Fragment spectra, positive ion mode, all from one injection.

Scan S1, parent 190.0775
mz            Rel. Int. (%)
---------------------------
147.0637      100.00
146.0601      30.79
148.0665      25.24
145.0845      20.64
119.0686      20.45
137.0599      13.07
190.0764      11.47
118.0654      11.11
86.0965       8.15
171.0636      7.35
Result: Likely siloxane background ion. (p = 0.95). tR 68 s.

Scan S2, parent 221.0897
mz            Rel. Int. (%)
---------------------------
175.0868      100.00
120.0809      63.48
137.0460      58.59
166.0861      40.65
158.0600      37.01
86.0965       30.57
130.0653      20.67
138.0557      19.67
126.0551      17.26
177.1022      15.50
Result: Fragments with one fitting formula: 138.0557 C7H8NO2+, 120.0809 C8H10N+, 86.0965 C5H12N+. Formula: undetermined. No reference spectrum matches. tR 69 s.

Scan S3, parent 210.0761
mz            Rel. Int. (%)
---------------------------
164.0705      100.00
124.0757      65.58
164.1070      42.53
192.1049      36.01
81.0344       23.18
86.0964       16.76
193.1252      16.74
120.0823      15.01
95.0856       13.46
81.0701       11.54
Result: Precursor loses CH2O2 to 164.0705, C3H2O3 to 124.0757, C5H7NO3 to 81.0344. C10H12NO4+; most likely C10H11NO4 as [M+H]+. No structure assigned. (p = 0.83). tR 141 s.

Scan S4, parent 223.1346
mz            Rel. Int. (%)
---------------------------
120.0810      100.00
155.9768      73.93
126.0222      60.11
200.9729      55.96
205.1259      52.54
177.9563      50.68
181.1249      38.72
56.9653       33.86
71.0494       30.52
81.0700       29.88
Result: Precursor loses C2H2O to 181.1249. Fragments with one fitting formula: 81.0700 C6H9+. Formula: undetermined. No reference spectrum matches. tR 165 s.

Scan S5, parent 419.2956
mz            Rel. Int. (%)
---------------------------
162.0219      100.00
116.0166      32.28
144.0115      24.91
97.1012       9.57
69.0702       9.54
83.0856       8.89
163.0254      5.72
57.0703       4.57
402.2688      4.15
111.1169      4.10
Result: Fragments with one fitting formula: 97.1012 C7H13+, 83.0856 C6H11+, 69.0702 C5H9+. Formula candidates: C21H43N2O4S+ 0.16. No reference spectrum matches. tR 295 s.

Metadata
Source: Mus musculus
Mass spectrometer: Q-Exactive
Preparation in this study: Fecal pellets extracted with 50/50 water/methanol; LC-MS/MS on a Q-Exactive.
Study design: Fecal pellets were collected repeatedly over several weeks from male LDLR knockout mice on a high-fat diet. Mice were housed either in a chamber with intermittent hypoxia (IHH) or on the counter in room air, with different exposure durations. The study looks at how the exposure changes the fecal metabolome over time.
Medium: high-fat diet
Material: feces
Setting: On counter
Latitude and longitude as deposited: 32.84 N, 117.26 W
Dose: 8 weeks
Treatment: room air control
Extract: 50/50 water/methanol
Cage: 3
Genotype: LDLR knockout
Time: collection 3
Dataset: Mouse Fecal Metabolites
Repository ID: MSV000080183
